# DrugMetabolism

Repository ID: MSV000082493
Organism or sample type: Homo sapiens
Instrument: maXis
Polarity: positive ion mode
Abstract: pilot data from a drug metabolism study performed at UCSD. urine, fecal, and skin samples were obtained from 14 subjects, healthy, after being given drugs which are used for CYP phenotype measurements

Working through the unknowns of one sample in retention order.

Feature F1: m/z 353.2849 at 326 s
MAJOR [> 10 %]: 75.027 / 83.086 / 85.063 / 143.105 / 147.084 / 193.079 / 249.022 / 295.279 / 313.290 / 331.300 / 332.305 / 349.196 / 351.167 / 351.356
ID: By mass alone: 83.086 C6H11+.

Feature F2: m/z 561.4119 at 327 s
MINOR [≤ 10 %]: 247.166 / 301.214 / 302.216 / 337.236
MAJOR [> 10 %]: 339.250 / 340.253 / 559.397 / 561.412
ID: Ion C32H58NaO6+, likely [M+Na]+ of C32H58O6; structure open. Estimated probability 0.75.

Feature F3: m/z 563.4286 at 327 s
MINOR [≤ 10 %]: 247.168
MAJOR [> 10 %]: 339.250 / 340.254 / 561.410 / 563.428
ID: Best ion formula, uncertain: C32H60NaO6+. Estimated probability 0.59.

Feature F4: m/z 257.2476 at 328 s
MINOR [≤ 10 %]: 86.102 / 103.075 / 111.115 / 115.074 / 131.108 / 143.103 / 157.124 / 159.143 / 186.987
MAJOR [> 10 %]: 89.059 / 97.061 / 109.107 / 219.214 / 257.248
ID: Best ion formula, uncertain: C16H33O2+.

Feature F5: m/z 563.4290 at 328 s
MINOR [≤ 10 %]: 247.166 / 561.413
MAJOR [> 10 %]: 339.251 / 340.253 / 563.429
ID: Best ion formula, uncertain: C32H60NaO6+. Estimated probability 0.59.

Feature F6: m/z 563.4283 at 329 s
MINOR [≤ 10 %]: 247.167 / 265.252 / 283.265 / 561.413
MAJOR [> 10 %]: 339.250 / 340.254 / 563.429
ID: Ion C32H60NaO6+, likely [M+Na]+ of C32H60O6; structure open. Estimated probability 0.76.
Annotated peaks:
  m/z 265.252 C18H33O+
  m/z 283.265 C18H35O2+
  m/z 563.429 precursor

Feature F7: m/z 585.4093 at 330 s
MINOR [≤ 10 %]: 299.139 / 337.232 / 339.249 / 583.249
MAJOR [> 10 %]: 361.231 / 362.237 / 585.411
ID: Candidate ion formulas, none certain: C31H57N2O8+ (85% of fragment height).

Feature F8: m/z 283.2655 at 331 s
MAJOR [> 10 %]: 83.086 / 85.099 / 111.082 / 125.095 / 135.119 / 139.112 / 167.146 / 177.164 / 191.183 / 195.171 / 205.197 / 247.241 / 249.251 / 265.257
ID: Best ion formula, uncertain: C18H35O2+.

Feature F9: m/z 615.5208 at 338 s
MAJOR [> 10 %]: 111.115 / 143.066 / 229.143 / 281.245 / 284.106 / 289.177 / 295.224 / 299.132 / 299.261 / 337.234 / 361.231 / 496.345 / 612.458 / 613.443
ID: By mass alone: 111.115 C8H15+.

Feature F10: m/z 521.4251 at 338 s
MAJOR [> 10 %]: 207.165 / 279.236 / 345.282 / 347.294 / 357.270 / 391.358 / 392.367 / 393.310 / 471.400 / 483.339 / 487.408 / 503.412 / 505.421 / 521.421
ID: Best ion formula, uncertain: C32H57O5+. A better scan would help confirm this.

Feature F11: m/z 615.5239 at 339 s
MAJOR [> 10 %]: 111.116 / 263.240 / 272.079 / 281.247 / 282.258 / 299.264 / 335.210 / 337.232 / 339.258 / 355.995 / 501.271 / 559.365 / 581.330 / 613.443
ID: By mass alone: 111.116 C8H15+.

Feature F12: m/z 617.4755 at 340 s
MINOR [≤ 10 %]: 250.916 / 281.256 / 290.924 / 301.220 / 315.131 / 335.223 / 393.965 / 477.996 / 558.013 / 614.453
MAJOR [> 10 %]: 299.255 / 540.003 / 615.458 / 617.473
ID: Best ion formula, uncertain: C36H66NaO6+. A better scan would help confirm this.

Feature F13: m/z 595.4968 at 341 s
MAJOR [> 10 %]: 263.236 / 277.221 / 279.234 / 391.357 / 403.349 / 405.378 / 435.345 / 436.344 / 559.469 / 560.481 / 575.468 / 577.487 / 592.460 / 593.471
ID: Best ion formula, uncertain: C36H67O6+.

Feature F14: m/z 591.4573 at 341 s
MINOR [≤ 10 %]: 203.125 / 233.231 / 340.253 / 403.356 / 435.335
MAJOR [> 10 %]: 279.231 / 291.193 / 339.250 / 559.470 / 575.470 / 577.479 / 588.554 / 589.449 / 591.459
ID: Best ion formula, uncertain: C36H63O6+. A better scan would help confirm this.

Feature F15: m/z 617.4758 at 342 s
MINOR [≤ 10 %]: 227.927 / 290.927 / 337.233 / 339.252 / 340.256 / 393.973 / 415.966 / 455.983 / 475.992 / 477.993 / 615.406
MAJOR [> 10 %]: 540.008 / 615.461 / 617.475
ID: Best ion formula, uncertain: C36H66NaO6+. A better scan would help confirm this.
